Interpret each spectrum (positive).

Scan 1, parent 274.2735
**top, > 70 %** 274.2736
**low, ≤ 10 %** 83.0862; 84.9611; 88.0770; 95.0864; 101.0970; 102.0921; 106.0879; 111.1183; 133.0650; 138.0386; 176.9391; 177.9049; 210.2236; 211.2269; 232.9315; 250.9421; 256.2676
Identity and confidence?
Tentative composition C16H36NO2+. A better scan would help confirm this. RT 306 s.

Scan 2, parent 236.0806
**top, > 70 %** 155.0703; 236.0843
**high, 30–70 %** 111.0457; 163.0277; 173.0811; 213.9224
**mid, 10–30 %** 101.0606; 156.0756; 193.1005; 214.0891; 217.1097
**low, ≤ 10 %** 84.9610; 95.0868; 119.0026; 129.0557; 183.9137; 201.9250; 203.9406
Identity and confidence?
Fragments with one fitting formula: 111.0457 C6H7O2+. RT 308 s.

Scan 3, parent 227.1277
**top, > 70 %** 83.0861 [C6H11+]
**mid, 10–30 %** 116.1436
**low, ≤ 10 %** 84.0893
What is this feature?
Tentative composition C12H19O4+. Possibly formed in the source. RT 314 s.

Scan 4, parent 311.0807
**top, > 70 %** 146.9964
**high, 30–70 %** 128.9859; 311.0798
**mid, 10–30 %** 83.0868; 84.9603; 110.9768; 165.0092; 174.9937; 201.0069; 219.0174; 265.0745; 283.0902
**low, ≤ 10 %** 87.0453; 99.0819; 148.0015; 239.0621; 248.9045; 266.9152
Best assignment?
Neutral losses: CH2O2 to 265.0745. Fragments with one fitting formula: 99.0819 C6H11O+, 87.0453 C4H7O2+, 83.0868 C6H11+. RT 316 s.

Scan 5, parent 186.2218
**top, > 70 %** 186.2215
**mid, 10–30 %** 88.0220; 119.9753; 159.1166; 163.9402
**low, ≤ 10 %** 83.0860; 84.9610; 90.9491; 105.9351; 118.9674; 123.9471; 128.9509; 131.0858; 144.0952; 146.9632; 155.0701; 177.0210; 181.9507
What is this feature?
Tentative composition C12H28N+. Possibly formed in the source. RT 317 s.

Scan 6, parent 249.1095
**top, > 70 %** 249.1094 [precursor]
**mid, 10–30 %** 81.0705 [C6H9+]
**low, ≤ 10 %** 79.0549 [C6H7+]; 84.0455; 87.0201; 107.0871 [C8H11+]; 111.0456 [C6H7O2+]; 124.0882; 127.0510; 130.0253; 135.0803 [C9H11O+]; 136.0847; 167.0837; 170.0557; 173.0823 [C8H13O4+ (C4H5Na lost)]; 175.0526; 193.0610; 208.9454
What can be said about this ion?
Tentative composition C12H18NaO4+. A better scan would help confirm this. RT 319 s.

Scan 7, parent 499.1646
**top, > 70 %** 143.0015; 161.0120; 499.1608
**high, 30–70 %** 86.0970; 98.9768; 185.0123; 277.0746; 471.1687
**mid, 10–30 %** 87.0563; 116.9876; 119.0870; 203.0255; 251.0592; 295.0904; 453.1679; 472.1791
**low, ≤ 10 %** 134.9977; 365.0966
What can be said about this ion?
Neutral losses: CO to 471.1687. Fragments with one fitting formula: 119.0870 C9H11+, 87.0563 C3H7N2O+, 86.0970 C5H12N+. RT 321 s.

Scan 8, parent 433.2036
**top, > 70 %** 155.0701 [C8H11O3+]
**high, 30–70 %** 119.0856 [C9H11+]; 433.2063 [precursor]
**mid, 10–30 %** 111.0442 [C6H7O2+]; 135.0804 [C9H11O+]; 173.0807 [C8H13O4+]; 217.1067 [C10H17O5+]
**low, ≤ 10 %** 83.0496 [C5H7O+]; 101.0601; 107.0857 [C8H11+]; 120.0889; 127.0754 [C7H11O2+]; 129.0546 [C6H9O3+]; 136.0837; 156.0735; 174.0841; 261.1329; 389.1799 [C18H29O9+ (C2H4O lost)]
What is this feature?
Tentatively 1,4,7,14,17,20-hexaoxacyclohexacosane-8,13,21,26-tetrone, O=C1CCCCC(=O)OCCOCCOC(=O)CCCCC(=O)OCCOCCO1 (C20H32O10, [M+H]+). Class: Carboxylic acids and derivatives. RT 322 s.
Structure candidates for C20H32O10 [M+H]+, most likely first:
- 1,4,7,14,17,20-hexaoxacyclohexacosane-8,13,21,26-tetrone, O=C1CCCCC(=O)OCCOCCOC(=O)CCCCC(=O)OCCOCCO1 (0.64)
- other (0.36)

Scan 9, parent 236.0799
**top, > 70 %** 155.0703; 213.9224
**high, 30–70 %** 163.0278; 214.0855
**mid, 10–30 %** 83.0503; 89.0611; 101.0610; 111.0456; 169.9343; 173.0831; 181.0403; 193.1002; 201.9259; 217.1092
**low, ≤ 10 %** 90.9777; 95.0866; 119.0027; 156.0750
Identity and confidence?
Fragments with one fitting formula: 111.0456 C6H7O2+, 101.0610 C5H9O2+, 89.0611 C4H9O2+, 83.0503 C5H7O+. RT 328 s.

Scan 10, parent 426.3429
**top, > 70 %** 89.0602 [C4H9O2+]
**high, 30–70 %** 133.0858 [C6H13O3+]
**mid, 10–30 %** 85.1017 [C6H13+]; 177.1147 [C11H15NO+•]; 283.1798; 409.3157 [C21H45O7+ (NH3 lost)]
**low, ≤ 10 %** 90.0642; 107.0717; 117.0923; 127.1489; 134.0909; 171.1760 [C11H23O+]; 215.2032; 410.3246; 411.2838
What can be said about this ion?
Tentatively CCCCCCCCCOCCOCCOCCOCCOCCOCCO (C21H44O7, [M+NH4]+). Class: Organooxygen compounds. RT 341 s.
Structure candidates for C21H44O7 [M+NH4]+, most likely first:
- CCCCCCCCCOCCOCCOCCOCCOCCOCCO (0.65)
- other (0.35)

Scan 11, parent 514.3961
**top, > 70 %** 89.0602 [C4H9O2+]
**high, 30–70 %** 133.0859 [C6H13O3+]
**mid, 10–30 %** 85.1018 [C6H13+]; 177.1145 [C11H15NO+•]
**low, ≤ 10 %** 87.0453; 90.0645; 97.0371; 117.0923; 171.1764; 212.8203; 215.2032 [C13H27O2+]; 259.2290 [C15H31O3+]; 371.2347; 497.3718 [C25H53O9+ (NH3 lost)]
Annotation?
Tentatively CCCCCCCCCOCCOCCOCCOCCOCCOCCOCCOCCO (C25H52O9, [M+NH4]+). Class: Organooxygen compounds. RT 341 s.
Structure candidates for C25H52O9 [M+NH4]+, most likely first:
- CCCCCCCCCOCCOCCOCCOCCOCCOCCOCCOCCO (0.65)
- other (0.35)

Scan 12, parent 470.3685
**top, > 70 %** 89.0602 [C4H9O2+]
**high, 30–70 %** 133.0858 [C6H13O3+]
**mid, 10–30 %** 85.1017 [C6H13+]; 177.1121 [C8H17O4+]; 453.3398
**low, ≤ 10 %** 90.0642; 107.0713; 117.0920 [C6H13O2+]; 127.1499; 134.0900; 171.1757; 215.2032 [C13H27O2+]; 239.1503; 259.2288; 327.2069; 328.2087; 336.3673; 359.0730
What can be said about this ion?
Tentatively CCCCCCCCCOCCOCCOCCOCCOCCOCCOCCO (C23H48O8, [M+NH4]+). Class: Organooxygen compounds. RT 341 s.
Structure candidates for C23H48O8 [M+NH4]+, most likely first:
- CCCCCCCCCOCCOCCOCCOCCOCCOCCOCCO (0.62)
- other (0.38)

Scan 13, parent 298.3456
**top, > 70 %** 298.3463 [precursor]
**mid, 10–30 %** 123.0917; 186.2215 [C12H28N+]
**low, ≤ 10 %** 81.0709; 85.1025; 87.0452; 89.0608; 95.0865; 102.1292 [C6H16N+]; 109.1026; 123.1178; 133.0873; 149.0718; 151.0865; 187.2282; 214.2558; 247.1227; 276.1595
Identity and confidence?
Tentative composition C20H44N+. A better scan would help confirm this. RT 344 s.

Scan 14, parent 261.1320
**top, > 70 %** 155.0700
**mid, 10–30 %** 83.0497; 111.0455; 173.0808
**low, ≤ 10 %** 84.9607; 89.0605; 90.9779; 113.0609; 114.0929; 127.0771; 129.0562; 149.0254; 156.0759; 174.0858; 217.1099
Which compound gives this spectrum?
Probably not a sample metabolite as such: magnesium adduct ion, MgC12H19N3O2+. RT 346 s.

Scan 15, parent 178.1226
**top, > 70 %** 178.1224 [precursor]
**high, 30–70 %** 119.0493 [C8H7O+ (C3H9N lost)]
**mid, 10–30 %** 91.0546 [C7H7+ (C4H9NO lost)]
**low, ≤ 10 %** 88.0229; 95.0869; 109.0657; 120.0525; 121.0649 [C8H9O+ (C3H7N lost)]; 123.0817; 132.9605; 137.0974; 155.9766; 172.9535; 174.9865
Annotation?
The ion is C11H16NO+. A better scan would help confirm this. RT 347 s.

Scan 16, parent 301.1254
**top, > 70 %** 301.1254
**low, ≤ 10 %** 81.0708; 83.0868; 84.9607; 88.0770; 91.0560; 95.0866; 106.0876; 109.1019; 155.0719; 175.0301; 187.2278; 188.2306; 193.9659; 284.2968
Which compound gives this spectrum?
Fragments with one fitting formula: 109.1019 C8H13+, 106.0876 C4H12NO2+, 95.0866 C7H11+, 88.0770 C4H10NO+, 83.0868 C6H11+, 81.0708 C6H9+. RT 349 s.

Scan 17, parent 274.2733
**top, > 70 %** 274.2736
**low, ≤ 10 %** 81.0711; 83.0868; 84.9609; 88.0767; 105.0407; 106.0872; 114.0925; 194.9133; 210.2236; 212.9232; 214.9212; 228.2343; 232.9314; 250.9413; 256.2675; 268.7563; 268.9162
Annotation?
Tentative composition C16H36NO2+. A better scan would help confirm this. RT 356 s.

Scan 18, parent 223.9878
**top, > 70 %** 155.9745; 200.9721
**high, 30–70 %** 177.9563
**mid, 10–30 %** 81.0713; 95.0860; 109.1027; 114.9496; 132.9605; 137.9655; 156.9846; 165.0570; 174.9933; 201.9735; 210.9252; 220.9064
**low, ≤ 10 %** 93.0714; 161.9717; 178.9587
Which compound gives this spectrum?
Reads as inorganic or metal-containing ion. RT 357 s.

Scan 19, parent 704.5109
**top, > 70 %** 89.0602 [C4H9O2+]
**high, 30–70 %** 133.0860 [C6H13O3+]
**mid, 10–30 %** 85.1025 [C6H13+]; 87.0454 [C4H7O2+]; 177.1122 [C8H17O4+]
**low, ≤ 10 %** 83.0866; 90.0641; 117.0924 [C6H13O2+]; 134.0911; 141.1653; 185.1928; 189.0542; 221.1404; 229.2199; 314.6846
What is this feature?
Tentatively CCCCCCCCCCOCCOCCOCCOCCOCCOCCOCCOCCOCCOCCOCCOCCO or a related isomer (C34H70O13, [M+NH4]+). Class: Organooxygen compounds. RT 362 s.
Structure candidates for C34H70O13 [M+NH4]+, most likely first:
- CCCCCCCCCCOCCOCCOCCOCCOCCOCCOCCOCCOCCOCCOCCOCCO (0.54)
- other (0.46)

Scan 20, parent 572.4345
**top, > 70 %** 89.0602 [C4H9O2+]
**high, 30–70 %** 133.0859 [C6H13O3+]
**mid, 10–30 %** 85.1017 [C6H13+]; 177.1118 [C8H17O4+]
**low, ≤ 10 %** 83.0866; 87.0446 [C4H7O2+]; 90.0643; 107.0715 [C4H11O3+]; 117.0911 [C6H13O2+]; 134.0908; 141.1656 [C10H21+]; 185.1913; 221.1407; 229.2196; 273.2453; 447.3539; 555.4205; 556.4263
What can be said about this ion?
Tentatively CCCCCCCCCCOCCOCCOCCOCCOCCOCCOCCOCCOCCO or a related isomer (C28H58O10, [M+NH4]+). Class: Organooxygen compounds. RT 362 s.
Structure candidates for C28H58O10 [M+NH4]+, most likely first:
- CCCCCCCCCCOCCOCCOCCOCCOCCOCCOCCOCCOCCO (0.52)
- CC(C)CCCCCCCOCCOCCOCCOCCOCCOCCOCCOCCOCCO (0.04)
- other (0.44)

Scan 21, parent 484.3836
**top, > 70 %** 89.0602 [C4H9O2+]
**high, 30–70 %** 133.0860 [C6H13O3+]
**mid, 10–30 %** 85.1017 [C6H13+]; 177.1146 [C11H15NO+•]; 327.2022 [C14H31O8+]; 467.3576 [C24H51O8+ (NH3 lost)]
**low, ≤ 10 %** 87.0455 [C4H7O2+]; 90.0645; 99.1180; 107.0715; 117.0926 [C6H13O2+]; 134.0909; 141.1653 [C10H21+]; 185.1923 [C12H25O+]; 229.2197; 273.2467; 447.3535; 468.3700
Identity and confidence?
Tentatively CCCCCCCCCCOCCOCCOCCOCCOCCOCCOCCO or a related isomer (C24H50O8, [M+NH4]+). Class: Organooxygen compounds. RT 363 s.
Structure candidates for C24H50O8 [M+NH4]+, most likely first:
- CCCCCCCCCCOCCOCCOCCOCCOCCOCCOCCO (0.66)
- other (0.34)

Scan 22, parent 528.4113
**top, > 70 %** 89.0602 [C4H9O2+]
**high, 30–70 %** 133.0860 [C6H13O3+]
**mid, 10–30 %** 85.1017 [C6H13+]; 177.1121 [C8H17O4+]
**low, ≤ 10 %** 83.0869; 87.0454; 90.0644; 107.0718; 117.0915 [C6H13O2+]; 134.0910; 141.1654; 185.1924; 221.1423; 229.2199; 273.2415; 371.2268 [C16H35O9+]; 511.3860 [C26H55O9+ (NH3 lost)]; 512.3987
Identity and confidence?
Tentatively CCCCCCCCCCOCCOCCOCCOCCOCCOCCOCCOCCO or a related isomer (C26H54O9, [M+NH4]+). Class: Organooxygen compounds. RT 364 s.
Structure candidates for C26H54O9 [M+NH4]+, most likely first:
- CCCCCCCCCCOCCOCCOCCOCCOCCOCCOCCOCCO (0.69)
- other (0.31)

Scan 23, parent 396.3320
**top, > 70 %** 89.0602 [C4H9O2+]
**high, 30–70 %** 133.0860 [C6H13O3+]
**mid, 10–30 %** 85.1017 [C6H13+]; 177.1121 [C8H17O4+]; 239.1488 [C10H23O6+]; 379.3057 [C20H43O6+ (NH3 lost)]
**low, ≤ 10 %** 83.0869; 90.0645; 99.1181; 107.0717; 134.0896; 141.1655; 151.0987; 185.1925; 229.2200; 240.1561; 380.3105
Annotation?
Tentatively 2-[2-[2-[2-(2-decoxyethoxy)ethoxy]ethoxy]ethoxy]ethanol, CCCCCCCCCCOCCOCCOCCOCCOCCO or a related isomer (C20H42O6, [M+NH4]+). Class: Organooxygen compounds. RT 364 s.
Structure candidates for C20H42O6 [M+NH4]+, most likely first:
- 2-[2-[2-[2-(2-decoxyethoxy)ethoxy]ethoxy]ethoxy]ethanol, CCCCCCCCCCOCCOCCOCCOCCOCCO (0.55)
- CCCCC(C)CCCCOCCOCCOCCOCCOCCO (0.06)
- CCCCCC(CCC)COCCOCCOCCOCCOCCO (0.04)
- other (0.35)

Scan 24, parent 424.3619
**top, > 70 %** 89.0602
**high, 30–70 %** 133.0860; 379.3057 [C20H43O6+ (C2H7N lost)]
**mid, 10–30 %** 85.1026 [C6H13+]; 239.1524
**low, ≤ 10 %** 90.0645; 90.9776; 107.0708; 134.0905; 155.8620; 177.1139; 188.1801; 380.3162; 380.7853; 424.3676 [precursor]
What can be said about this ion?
Tentatively Laureth-5, CCCCCCCCCCCCOCCOCCOCCOCCOCCO or a related isomer (C22H46O6, [M+NH4]+). Class: Organooxygen compounds. RT 365 s.
Structure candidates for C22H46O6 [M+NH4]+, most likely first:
- Laureth-5, CCCCCCCCCCCCOCCOCCOCCOCCOCCO (0.68)
- CCCCCCCC(C)CCCOCCOCCOCCOCCOCCO (0.03)
- CCCCCCCCC(C)CCOCCOCCOCCOCCOCCO (0.03)
- other (0.26)

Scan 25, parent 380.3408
**top, > 70 %** 89.0602
**high, 30–70 %** 133.0877; 335.2781
**mid, 10–30 %** 85.1026 [C6H13+]; 90.0645; 195.1255
**low, ≤ 10 %** 85.0979; 86.1059; 107.0714; 128.9737; 151.0984 [C6H15O4+]; 177.1140; 217.1091; 239.1520; 301.9920; 304.1498; 336.2855; 380.3432 [precursor]
What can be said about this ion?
[M+NH4]+ of C20H42O5; probably 3,6,9,12-Tetraoxatetracosan-1-ol, CCCCCCCCCCCCOCCOCCOCCOCCO or a near isomer. Class: Organooxygen compounds. RT 366 s.
Structure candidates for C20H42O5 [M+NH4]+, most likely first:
- 3,6,9,12-Tetraoxatetracosan-1-ol, CCCCCCCCCCCCOCCOCCOCCOCCO (0.75)
- other (0.25)

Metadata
Organism or sample type: Homo sapiens
Acquired on: Q Exactive
Study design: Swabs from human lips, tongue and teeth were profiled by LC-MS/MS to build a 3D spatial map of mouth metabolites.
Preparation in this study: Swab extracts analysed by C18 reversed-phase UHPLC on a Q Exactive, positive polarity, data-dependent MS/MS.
Material: mouth swab
Method: C18 RP-UHPLC, Q Exactive, positive mode
Data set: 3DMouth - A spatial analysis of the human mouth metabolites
Keywords: Human, Swab, Mouth, Teeth
